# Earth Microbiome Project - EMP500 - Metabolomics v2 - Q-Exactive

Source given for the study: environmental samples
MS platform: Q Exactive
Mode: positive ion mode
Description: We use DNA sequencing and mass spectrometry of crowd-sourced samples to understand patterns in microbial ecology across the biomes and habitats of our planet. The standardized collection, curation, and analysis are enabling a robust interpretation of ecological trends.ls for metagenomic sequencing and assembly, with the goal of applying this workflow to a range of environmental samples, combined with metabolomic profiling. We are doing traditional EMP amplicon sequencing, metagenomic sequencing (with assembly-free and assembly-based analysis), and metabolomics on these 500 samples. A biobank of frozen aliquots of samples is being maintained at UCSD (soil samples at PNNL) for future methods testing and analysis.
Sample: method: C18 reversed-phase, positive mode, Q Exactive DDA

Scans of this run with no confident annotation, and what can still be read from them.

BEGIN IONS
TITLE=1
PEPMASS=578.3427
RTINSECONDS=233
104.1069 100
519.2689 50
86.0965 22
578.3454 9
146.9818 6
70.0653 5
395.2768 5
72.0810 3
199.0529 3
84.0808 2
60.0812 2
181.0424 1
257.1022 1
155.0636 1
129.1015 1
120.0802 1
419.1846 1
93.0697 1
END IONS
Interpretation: Tentatively the lipid LPC 18:0;O2 (C26H54NO9P, [M+Na]+). (p = 0.61).
Peak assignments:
  70.0653 = C4H8N+
  86.0965 = C5H12N+
  104.1069 = C5H14NO+
  146.9818 = C2H5NaO4P+
  395.2768 = C21H40NaO5+
  519.2689 = C23H45NaO9P+ (C3H9N lost)
  578.3454 = C26H54NNaO9P+ (precursor)

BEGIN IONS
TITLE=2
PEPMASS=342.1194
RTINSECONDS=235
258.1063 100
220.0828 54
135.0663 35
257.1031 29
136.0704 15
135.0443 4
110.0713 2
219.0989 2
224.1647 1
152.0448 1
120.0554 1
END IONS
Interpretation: Ion C16H16N5O4+, likely [M+H]+ of C16H15N5O4; structure open. (p = 0.75).
Peak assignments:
  135.0443 = C8H7O2+
  135.0663 = C6H7N4+
  220.0828 = C9H10N5O2+
  257.1031 = C13H13N4O2+ (C3H3NO2 lost)
Structure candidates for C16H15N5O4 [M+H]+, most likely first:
  CNC1=NC(=Nc2nc(Cc3ccc4c(c3)OCO4)cn2C)C(=O)O1: 0.30
  clathridine A, CN1C(=O)N=C(Nc2nc(Cc3ccc4c(c3)OCO4)cn2C)C1=O: 0.19
  Cn1c(=O)c2c(nc3n2CC(c2ccc4c(c2)OCO4)N3)n(C)c1=O (in silico): 0.03
  other: 0.48

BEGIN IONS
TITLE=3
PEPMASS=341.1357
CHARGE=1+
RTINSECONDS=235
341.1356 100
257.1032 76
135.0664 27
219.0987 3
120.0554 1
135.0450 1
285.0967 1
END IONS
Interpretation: Ion C16H17N6O3+, likely [M+H]+ of C16H16N6O3; structure open. (p = 0.74).
Peak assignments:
  135.0664 = C6H7N4+
  257.1032 = C13H13N4O2+ (C3H4N2O lost)
  341.1356 = C16H17N6O3+ (precursor)
Structure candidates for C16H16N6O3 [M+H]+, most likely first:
  clathridimine, CN1C(=N)NC(=Nc2nc(Cc3ccc4c(c3)OCO4)cn2C)C1=O: 0.14
  Cc1noc(CNc2ncc(Cc3ccc4c(c3)OCO4)c(N)n2)n1 (in silico): 0.05
  other: 0.81

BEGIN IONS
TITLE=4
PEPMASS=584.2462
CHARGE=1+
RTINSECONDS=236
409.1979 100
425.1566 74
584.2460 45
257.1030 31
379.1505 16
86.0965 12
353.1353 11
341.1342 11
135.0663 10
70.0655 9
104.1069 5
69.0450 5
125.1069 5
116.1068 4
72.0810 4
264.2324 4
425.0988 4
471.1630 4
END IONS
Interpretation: Small ions: 135.0663 C6H7N4+, 104.1069 C5H14NO+, 86.0965 C5H12N+, 70.0655 C4H8N+.

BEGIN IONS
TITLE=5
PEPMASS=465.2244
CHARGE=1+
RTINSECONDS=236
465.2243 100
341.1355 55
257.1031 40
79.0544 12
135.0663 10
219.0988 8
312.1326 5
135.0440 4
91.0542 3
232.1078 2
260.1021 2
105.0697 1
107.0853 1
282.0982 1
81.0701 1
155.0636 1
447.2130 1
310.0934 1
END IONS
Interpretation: Best ion formula, uncertain: C24H29N6O4+. (p = 0.51).
Peak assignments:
  79.0544 = C6H7+
  91.0542 = C7H7+
  135.0440 = C8H7O2+
  135.0663 = C6H7N4+
  219.0988 = C9H11N6O+
  257.1031 = C13H13N4O2+
  341.1355 = C16H17N6O3+
  465.2243 = C24H29N6O4+ (precursor)

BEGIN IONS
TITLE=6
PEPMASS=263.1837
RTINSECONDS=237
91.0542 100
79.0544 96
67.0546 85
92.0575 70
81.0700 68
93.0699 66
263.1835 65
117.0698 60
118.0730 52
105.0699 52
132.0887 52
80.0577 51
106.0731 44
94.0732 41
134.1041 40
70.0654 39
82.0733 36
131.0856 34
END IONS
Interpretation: Ion formula C16H24NO2+; adduct and structure open. The selected precursor is its M+1 isotope peak. (p = 0.91)

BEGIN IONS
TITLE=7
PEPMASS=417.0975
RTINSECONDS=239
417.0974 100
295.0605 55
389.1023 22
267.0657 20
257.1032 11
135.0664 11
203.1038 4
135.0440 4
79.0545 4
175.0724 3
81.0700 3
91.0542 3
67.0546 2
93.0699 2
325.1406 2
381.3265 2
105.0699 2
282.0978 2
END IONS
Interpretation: Mass differences fit CO to 389.1023. Small ions: 135.0664 C6H7N4+, 79.0545 C6H7+. Candidate ion formulas, none certain: C17H17N6O5S+ (94% of fragment height).

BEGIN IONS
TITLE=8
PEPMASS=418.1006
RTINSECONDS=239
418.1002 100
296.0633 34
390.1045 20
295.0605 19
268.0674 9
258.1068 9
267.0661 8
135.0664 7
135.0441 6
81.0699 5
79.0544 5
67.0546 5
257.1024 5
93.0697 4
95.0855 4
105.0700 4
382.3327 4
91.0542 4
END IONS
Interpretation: Mass differences fit CO to 390.1045. Small ions: 135.0664 C6H7N4+, 105.0700 C8H9+, 95.0855 C7H11+, 93.0697 C7H9+, 91.0542 C7H7+, 81.0699 C6H9+, 79.0544 C6H7+, 67.0546 C5H7+.

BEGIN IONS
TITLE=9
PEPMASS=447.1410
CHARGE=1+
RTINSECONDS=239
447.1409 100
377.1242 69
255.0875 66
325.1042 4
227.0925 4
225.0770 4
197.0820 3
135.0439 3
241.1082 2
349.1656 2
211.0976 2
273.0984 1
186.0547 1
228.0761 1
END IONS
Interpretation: No annotation.

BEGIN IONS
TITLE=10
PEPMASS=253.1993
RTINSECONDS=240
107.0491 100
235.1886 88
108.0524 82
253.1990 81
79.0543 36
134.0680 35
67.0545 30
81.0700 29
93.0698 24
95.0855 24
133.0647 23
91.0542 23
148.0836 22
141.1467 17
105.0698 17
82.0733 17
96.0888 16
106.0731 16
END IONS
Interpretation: Ion formula C15H26NO2+; adduct and structure open. The selected precursor is its M+1 isotope peak.

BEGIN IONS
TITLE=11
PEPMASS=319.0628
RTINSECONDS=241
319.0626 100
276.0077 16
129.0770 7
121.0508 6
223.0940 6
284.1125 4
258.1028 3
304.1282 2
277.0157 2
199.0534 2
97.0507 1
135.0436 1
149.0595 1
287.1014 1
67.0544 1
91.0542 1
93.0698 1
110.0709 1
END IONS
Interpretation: Mass differences fit C3H6 to 277.0157. Small ions: 97.0507 C3H5N4+.

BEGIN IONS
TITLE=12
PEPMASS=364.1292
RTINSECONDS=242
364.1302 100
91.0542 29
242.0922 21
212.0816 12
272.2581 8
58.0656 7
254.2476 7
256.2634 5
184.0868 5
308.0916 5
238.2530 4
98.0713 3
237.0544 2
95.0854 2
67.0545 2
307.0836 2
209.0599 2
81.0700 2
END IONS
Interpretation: Ion C20H18N3O4+, likely [M+H]+ of C20H17N3O4; structure open. (p = 0.84).
Peak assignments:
  58.0656 = C3H8N+
  67.0545 = C5H7+
  81.0700 = C6H9+
  91.0542 = C7H7+
  95.0854 = C7H11+
  98.0713 = C4H8N3+
  184.0868 = C11H10N3+
  209.0599 = C14H9O2+
  212.0816 = C12H10N3O+
  237.0544 = C15H9O3+
  242.0922 = C13H12N3O2+
  308.0916 = C18H14NO4+ (C2H4N2 lost)
  364.1302 = C20H18N3O4+ (precursor)

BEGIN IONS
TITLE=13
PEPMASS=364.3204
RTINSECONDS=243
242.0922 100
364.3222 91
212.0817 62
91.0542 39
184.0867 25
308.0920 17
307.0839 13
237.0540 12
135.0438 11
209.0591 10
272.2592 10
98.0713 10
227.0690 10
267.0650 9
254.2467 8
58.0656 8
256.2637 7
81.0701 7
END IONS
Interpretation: Best ion formula, uncertain: C23H42NO2+. This spectrum alone may not be enough to confirm it.

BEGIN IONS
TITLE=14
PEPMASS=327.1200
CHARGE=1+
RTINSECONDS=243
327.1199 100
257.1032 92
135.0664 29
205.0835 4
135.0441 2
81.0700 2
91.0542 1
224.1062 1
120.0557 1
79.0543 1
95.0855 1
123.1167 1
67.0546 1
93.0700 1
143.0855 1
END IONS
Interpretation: Best ion formula, uncertain: C17H20NaO5+. Another ion of the same compound would help confirm this.

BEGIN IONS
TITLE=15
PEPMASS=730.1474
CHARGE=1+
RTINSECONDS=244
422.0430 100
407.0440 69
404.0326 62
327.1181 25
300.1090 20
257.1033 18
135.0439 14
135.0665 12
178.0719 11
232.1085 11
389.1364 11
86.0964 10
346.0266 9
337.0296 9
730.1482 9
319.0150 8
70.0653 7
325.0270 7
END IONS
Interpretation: Small ions: 135.0665 C6H7N4+, 86.0964 C5H12N+, 70.0653 C4H8N+.

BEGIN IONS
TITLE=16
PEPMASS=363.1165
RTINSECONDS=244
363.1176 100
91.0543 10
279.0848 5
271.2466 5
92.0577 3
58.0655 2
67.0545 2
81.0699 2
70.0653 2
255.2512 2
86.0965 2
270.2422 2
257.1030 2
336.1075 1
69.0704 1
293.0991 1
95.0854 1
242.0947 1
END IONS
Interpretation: Small ions: 95.0854 C7H11+, 91.0543 C7H7+, 86.0965 C5H12N+, 81.0699 C6H9+, 70.0653 C4H8N+, 67.0545 C5H7+, 58.0655 C3H8N+. Often a marker: 91.0543 (benzyl or tropylium), 86.0965 (leucine or isoleucine immonium), 70.0653 (proline immonium); isomers are possible.

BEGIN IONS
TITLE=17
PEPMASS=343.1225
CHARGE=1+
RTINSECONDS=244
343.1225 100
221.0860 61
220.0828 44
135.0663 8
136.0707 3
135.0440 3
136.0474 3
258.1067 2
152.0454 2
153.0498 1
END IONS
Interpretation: Reads as siloxane background ion. (p = 0.95)

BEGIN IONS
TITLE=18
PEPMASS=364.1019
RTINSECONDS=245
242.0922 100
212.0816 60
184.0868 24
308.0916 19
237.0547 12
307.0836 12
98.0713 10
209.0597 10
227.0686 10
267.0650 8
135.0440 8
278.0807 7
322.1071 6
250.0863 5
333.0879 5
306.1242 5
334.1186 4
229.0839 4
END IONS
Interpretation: Ion C16H15N5NaO4+, likely [M+Na]+ of C16H15N5O4; structure open. Another ion of the same compound would help confirm this. (p = 0.87).
Peak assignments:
  98.0713 = C4H8N3+
  135.0440 = C8H7O2+
  184.0868 = C11H10N3+
  212.0816 = C12H10N3O+
  242.0922 = C13H12N3O2+

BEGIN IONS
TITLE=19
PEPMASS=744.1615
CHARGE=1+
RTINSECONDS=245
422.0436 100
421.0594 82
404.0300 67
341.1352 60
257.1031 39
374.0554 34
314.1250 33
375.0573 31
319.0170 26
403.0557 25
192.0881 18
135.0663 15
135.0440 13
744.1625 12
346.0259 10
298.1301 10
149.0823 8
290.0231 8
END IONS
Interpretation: Small ions: 149.0823 C7H9N4+, 135.0663 C6H7N4+.

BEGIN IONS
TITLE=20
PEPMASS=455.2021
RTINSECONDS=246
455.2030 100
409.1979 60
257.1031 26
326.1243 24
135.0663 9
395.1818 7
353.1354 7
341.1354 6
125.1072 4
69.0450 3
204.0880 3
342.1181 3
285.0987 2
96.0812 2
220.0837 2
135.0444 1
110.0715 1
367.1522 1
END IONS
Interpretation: Mass differences fit C2H4O2 to 395.1818. Small ions: 135.0663 C6H7N4+, 125.1072 C7H13N2+, 69.0450 C3H5N2+.

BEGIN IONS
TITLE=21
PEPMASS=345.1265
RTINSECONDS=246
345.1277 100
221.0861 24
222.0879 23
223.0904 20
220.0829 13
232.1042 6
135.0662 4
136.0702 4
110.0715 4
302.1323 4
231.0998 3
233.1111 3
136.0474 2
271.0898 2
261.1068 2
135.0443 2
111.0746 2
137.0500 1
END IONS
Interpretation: Small ions: 135.0662 C6H7N4+, 110.0715 C5H8N3+.

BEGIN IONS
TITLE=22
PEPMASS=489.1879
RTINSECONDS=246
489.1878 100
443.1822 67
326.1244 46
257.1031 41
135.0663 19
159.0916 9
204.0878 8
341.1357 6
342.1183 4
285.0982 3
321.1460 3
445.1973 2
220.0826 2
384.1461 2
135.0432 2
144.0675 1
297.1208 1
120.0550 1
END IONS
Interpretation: Mass differences fit CH2O2 to 443.1822. Small ions: 159.0916 C10H11N2+, 135.0663 C6H7N4+.

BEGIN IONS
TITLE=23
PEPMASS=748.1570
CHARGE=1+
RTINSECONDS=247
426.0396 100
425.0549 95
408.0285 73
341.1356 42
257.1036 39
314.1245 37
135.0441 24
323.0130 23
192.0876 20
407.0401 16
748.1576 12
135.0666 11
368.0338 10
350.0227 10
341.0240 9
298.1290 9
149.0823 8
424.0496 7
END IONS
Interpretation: Small ions: 149.0823 C7H9N4+, 135.0666 C6H7N4+.

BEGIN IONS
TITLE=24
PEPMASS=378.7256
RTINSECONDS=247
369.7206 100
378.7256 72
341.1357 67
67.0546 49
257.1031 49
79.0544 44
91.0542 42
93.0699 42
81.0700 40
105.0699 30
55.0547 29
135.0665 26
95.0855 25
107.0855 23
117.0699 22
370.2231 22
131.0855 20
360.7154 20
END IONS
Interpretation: Mass differences fit H2O to 360.7154. Small ions: 135.0665 C6H7N4+, 131.0855 C10H11+, 117.0699 C9H9+, 107.0855 C8H11+, 105.0699 C8H9+, 95.0855 C7H11+, 93.0699 C7H9+, 91.0542 C7H7+, 81.0700 C6H9+, 79.0544 C6H7+, 67.0546 C5H7+. Often a marker: 91.0542 (benzyl or tropylium); isomers are possible.

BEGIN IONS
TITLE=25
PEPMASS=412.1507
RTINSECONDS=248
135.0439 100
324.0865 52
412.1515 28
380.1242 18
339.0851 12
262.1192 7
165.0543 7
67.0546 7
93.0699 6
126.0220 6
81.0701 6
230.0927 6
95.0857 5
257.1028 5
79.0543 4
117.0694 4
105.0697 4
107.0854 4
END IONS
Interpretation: Ion C21H22N3O6+, likely [M+H]+ of C21H21N3O6; structure open. (p = 0.81).
Peak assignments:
  67.0546 = C5H7+
  79.0543 = C6H7+
  81.0701 = C6H9+
  93.0699 = C7H9+
  95.0857 = C7H11+
  105.0697 = C8H9+
  117.0694 = C9H9+
  135.0439 = C8H7O2+
  165.0543 = C9H9O3+
  230.0927 = C12H12N3O2+
  257.1028 = C12H17O6+
  262.1192 = C13H16N3O3+
  324.0865 = C18H14NO5+ (C3H8N2O lost)
  339.0851 = C17H13N3O5+•
  380.1242 = C20H18N3O5+ (CH4O lost)
  412.1515 = C21H22N3O6+ (precursor)
